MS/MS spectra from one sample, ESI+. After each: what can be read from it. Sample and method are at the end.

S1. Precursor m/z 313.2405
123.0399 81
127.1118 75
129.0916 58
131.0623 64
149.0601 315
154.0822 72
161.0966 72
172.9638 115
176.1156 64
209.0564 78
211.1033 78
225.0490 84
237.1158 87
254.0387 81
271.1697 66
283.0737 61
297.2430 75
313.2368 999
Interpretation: Tentative composition C18H33O4+. A better scan would help confirm this. tR 5.5 min.

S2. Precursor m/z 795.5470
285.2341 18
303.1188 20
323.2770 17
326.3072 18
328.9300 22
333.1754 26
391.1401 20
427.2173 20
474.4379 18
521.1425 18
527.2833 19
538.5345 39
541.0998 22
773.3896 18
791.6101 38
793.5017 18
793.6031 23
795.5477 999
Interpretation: Composition C39H80NaO14+; not identified further. Another ion of the same compound would help confirm this. tR 5.7 min.

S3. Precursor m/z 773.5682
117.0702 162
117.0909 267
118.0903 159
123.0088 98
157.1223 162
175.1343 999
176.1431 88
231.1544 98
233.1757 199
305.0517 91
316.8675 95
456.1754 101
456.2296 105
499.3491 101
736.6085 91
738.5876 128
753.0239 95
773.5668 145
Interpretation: Tentatively CC(O)COC(C)COC(C)COC(C)COC(C)COC(C)COC(C)COC(C)COC(C)COC(C)COC(C)COC(C)COC(C)CO (C39H80O14, [M+H]+). A better scan would help confirm this. tR 5.7 min.
Fragment ions: 117.0702 = C9H9+; 117.0909 = C6H13O2+; 157.1223 = C9H17O2+; 175.1343 = C9H19O3+; 233.1757 = C12H25O4+; 499.3491 = C24H51O10+; 773.5668 = C39H81O14+ (precursor)
Structure candidates for C39H80O14 [M+H]+, most likely first: CC(O)COC(C)COC(C)COC(C)COC(C)COC(C)COC(C)COC(C)COC(C)COC(C)COC(C)COC(C)COC(C)CO: 0.65; not listed: 0.35

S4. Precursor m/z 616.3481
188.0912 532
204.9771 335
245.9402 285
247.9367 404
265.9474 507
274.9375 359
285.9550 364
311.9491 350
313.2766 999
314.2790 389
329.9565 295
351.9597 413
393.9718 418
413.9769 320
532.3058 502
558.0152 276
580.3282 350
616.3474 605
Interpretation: Tentative composition C27H55NO12P+. A better scan would help confirm this. tR 5.7 min.

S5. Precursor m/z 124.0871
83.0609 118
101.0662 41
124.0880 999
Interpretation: Composition C6H10N3+; not identified further. A better scan would help confirm this. tR 5.8 min.
Fragment ions: 83.0609 = C4H7N2+ (C2H3N lost); 124.0880 = C6H10N3+ (precursor)

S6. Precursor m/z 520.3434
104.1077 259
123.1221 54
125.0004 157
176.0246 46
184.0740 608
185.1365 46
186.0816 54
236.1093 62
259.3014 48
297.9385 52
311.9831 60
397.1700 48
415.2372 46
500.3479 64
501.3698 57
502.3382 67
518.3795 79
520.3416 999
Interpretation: Tentatively the lipid LPC 18:2 (C26H50NO7P, [M+H]+). tR 5.9 min.
Fragment ions: 104.1077 = C5H14NO+; 125.0004 = C2H6O4P+; 236.1093 = C16H14NO+; 520.3416 = C26H51NO7P+ (precursor)

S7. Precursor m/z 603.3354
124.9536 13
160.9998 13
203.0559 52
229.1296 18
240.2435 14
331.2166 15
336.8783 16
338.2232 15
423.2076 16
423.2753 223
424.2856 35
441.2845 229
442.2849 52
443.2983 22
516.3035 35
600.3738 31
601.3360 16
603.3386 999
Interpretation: Tentative composition C28H52NaO12+. tR 5.9 min.
Fragment ions: 203.0559 = C8H11O6+; 423.2753 = C22H40NaO6+
Structure candidates for C28H52O12 [M+Na]+, most likely first: CCCCCCCCCCCCCCCC(=O)OCC1OC(CO)(OC2OC(CO)C(O)C(O)C2O)C(O)C1O: 0.08; CCCCCCCCCCCCCCCC(=O)OCC1OC(OC2(CO)OC(CO)C(O)C2O)C(O)C(O)C1O: 0.07; alpha,alpha'-Trehalose 6-palmitate, CCCCCCCCCCCCCCCC(=O)OCC1OC(OC2OC(CO)C(O)C(O)C2O)C(O)C(O)C1O: 0.05; CCCCCCCCCCCCCCCC(=O)OC1C(CO)OC(OC2(CO)OC(CO)C(O)C2O)C(O)C1O: 0.03; not listed: 0.77

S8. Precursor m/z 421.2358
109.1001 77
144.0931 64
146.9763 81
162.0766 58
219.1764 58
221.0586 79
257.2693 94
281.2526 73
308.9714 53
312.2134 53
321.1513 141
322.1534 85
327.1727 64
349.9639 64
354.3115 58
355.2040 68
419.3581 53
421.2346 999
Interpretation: Composition C18H39NaO7P+; not identified further. A better scan would help confirm this. tR 5.9 min.

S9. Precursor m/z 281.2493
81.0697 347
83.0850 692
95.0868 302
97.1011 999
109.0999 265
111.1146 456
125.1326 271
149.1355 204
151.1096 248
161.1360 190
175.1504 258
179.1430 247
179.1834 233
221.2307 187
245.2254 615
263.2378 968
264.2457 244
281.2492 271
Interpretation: Tentatively the lipid FA 18:2 (C18H32O2, [M+H]+). tR 6.0 min.
Fragment ions: 81.0697 = C6H9+; 83.0850 = C6H11+; 95.0868 = C7H11+; 97.1011 = C7H13+; 109.0999 = C8H13+; 125.1326 = C9H17+; 179.1430 = C12H19O+; 245.2254 = C18H29+ (2 H2O lost); 263.2378 = C18H31O+ (H2O lost); 281.2492 = C18H33O2+ (precursor)

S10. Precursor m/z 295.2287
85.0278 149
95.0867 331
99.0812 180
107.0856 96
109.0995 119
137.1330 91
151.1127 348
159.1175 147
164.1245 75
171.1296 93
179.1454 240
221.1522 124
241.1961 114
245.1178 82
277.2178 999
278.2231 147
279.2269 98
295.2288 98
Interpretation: Tentative composition C18H31O3+. tR 6.0 min.
Fragment ions: 85.0278 = C4H5O2+; 95.0867 = C7H11+; 99.0812 = C6H11O+; 107.0856 = C8H11+; 109.0995 = C8H13+; 137.1330 = C10H17+; 151.1127 = C10H15O+; 159.1175 = C12H15+; 221.1522 = C14H21O2+ (C4H10O lost); 241.1961 = C18H25+ (3 H2O lost); 277.2178 = C18H29O2+ (H2O lost); 295.2288 = C18H31O3+ (precursor)

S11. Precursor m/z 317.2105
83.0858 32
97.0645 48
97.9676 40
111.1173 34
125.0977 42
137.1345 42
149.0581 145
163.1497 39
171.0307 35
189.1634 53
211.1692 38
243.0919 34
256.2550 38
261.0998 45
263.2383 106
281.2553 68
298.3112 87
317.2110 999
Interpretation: Tentative composition C20H29O3+. A better scan would help confirm this. tR 6.0 min.

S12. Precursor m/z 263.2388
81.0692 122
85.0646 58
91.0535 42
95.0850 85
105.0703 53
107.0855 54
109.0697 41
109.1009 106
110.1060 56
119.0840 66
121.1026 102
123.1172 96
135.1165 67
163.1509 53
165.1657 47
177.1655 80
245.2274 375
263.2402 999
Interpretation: Ion C18H31O+, likely [M+H-H2O]+ of C18H32O2; structure open. Class: Fatty Acyls. tR 6.0 min.
Fragment ions: 81.0692 = C6H9+; 85.0646 = C5H9O+; 91.0535 = C7H7+; 95.0850 = C7H11+; 105.0703 = C8H9+; 107.0855 = C8H11+; 109.1009 = C8H13+; 119.0840 = C9H11+; 121.1026 = C9H13+; 123.1172 = C9H15+; 135.1165 = C10H15+; 165.1657 = C12H21+ (C6H10O lost); 177.1655 = C13H21+ (C5H10O lost); 245.2274 = C18H29+ (H2O lost); 263.2402 = C18H31O+ (precursor)

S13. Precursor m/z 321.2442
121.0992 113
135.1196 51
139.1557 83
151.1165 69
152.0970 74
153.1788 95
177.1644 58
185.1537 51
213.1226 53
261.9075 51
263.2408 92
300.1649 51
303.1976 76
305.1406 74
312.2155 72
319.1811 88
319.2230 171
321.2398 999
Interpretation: Composition C20H33O3+; not identified further. A better scan would help confirm this. tR 6.0 min.

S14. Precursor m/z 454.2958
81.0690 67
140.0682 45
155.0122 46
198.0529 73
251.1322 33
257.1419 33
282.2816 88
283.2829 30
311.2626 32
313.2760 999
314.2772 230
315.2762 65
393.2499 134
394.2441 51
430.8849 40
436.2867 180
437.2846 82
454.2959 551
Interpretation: Tentatively the lipid LPE 16:0 (C21H44NO7P, [M+H]+). tR 6.0 min.
Fragment ions: 81.0690 = C6H9+; 282.2816 = C18H36NO+; 313.2760 = C19H37O3+; 436.2867 = C21H43NO6P+ (H2O lost); 454.2959 = C21H45NO7P+ (precursor)

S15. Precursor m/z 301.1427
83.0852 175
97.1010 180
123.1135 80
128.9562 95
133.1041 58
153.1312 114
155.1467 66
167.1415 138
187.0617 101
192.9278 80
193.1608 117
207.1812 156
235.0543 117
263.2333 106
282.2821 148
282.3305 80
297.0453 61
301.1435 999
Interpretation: Tentative composition C16H22NaO4+. A better scan would help confirm this. tR 6.1 min.

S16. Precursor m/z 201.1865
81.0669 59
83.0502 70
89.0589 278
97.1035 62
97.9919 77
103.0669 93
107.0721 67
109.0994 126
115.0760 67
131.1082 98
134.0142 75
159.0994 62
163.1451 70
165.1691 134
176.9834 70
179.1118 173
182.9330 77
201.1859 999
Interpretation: Tentative composition C12H25O2+. A better scan would help confirm this. tR 6.1 min.

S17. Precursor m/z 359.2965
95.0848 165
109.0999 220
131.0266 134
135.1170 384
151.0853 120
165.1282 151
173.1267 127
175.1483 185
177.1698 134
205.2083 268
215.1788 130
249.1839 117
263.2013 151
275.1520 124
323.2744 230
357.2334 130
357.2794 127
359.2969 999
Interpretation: Tentative composition C24H39O2+. A better scan would help confirm this. tR 6.1 min.

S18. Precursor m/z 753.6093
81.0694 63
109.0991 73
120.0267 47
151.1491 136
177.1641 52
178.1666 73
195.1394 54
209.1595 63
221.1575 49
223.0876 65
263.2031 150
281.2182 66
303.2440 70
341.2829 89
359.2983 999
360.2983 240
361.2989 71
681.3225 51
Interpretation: Tentative composition C48H81O6+. tR 6.2 min.
Fragment ions: 81.0694 = C6H9+; 151.1491 = C11H19+; 177.1641 = C13H21+; 195.1394 = C12H19O2+; 263.2031 = C17H27O2+; 341.2829 = C24H37O+; 359.2983 = C24H39O2+

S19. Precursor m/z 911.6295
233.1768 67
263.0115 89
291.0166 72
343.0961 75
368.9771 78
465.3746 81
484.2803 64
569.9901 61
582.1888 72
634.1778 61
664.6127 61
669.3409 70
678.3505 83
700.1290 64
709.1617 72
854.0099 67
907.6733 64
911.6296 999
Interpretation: Composition C45H92NaO16+; not identified further. Another ion of the same compound would help confirm this. tR 6.2 min.

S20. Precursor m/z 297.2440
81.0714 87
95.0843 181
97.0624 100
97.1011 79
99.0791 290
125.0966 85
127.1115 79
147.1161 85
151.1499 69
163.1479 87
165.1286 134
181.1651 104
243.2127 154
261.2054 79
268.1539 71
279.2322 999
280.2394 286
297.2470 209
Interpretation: Tentative composition C18H33O3+. tR 6.2 min.
Fragment ions: 81.0714 = C6H9+; 95.0843 = C7H11+; 97.1011 = C7H13+; 99.0791 = C6H11O+; 125.0966 = C8H13O+; 127.1115 = C8H15O+; 147.1161 = C11H15+; 151.1499 = C11H19+; 163.1479 = C12H19+; 165.1286 = C11H17O+; 243.2127 = C18H27+ (3 H2O lost); 279.2322 = C18H31O2+ (H2O lost)

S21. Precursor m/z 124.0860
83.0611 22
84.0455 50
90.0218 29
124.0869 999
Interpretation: Composition C6H10N3+; not identified further. A better scan would help confirm this. tR 6.2 min.

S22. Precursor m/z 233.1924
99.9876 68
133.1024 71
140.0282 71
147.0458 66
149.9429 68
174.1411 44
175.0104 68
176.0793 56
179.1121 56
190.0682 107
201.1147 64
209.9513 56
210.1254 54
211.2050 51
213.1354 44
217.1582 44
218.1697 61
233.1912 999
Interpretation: Tentative composition C16H25O+. A better scan would help confirm this. tR 6.3 min.

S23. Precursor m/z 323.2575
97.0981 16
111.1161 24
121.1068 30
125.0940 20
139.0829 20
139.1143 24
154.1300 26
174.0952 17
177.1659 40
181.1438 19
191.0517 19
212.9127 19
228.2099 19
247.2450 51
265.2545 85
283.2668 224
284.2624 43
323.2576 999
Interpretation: Tentative composition C20H35O3+. A better scan would help confirm this. tR 6.3 min.

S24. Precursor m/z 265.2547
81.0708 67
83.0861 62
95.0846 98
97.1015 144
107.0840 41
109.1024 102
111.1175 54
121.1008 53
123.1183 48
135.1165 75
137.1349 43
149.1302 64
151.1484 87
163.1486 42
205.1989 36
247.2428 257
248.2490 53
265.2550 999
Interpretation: Composition C18H33O+; not identified further. Class: Fatty Acyls. tR 6.3 min.
Fragment ions: 81.0708 = C6H9+; 83.0861 = C6H11+; 95.0846 = C7H11+; 97.1015 = C7H13+; 107.0840 = C8H11+; 109.1024 = C8H13+; 111.1175 = C8H15+; 121.1008 = C9H13+; 123.1183 = C9H15+; 135.1165 = C10H15+; 151.1484 = C11H19+; 163.1486 = C12H19+; 247.2428 = C18H31+ (H2O lost); 265.2550 = C18H33O+ (precursor)

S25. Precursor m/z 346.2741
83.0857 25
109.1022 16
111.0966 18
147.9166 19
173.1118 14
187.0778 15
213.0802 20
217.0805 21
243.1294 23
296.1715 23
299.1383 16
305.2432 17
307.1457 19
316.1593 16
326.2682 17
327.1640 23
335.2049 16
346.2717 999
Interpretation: Tentative composition C20H37NNaO2+. Another ion of the same compound would help confirm this. tR 6.4 min.

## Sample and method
Organism: Homo sapiens
Acquired on: impact
Preparation in this study: Dry fecal swabs extracted with ethanol-water (9:1), internal standards sulfamethizole and sulfachloropyridazine; C18 reverse-phase UHPLC, Bruker Maxis Impact HD, ESI positive LC-MS/MS.
Material: feces
Extract: ethanol-water (9:1)
Time: day 24
Method: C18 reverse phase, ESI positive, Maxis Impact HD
Clinical group: healthy
Dataset: Malawi Legume Study
Accession: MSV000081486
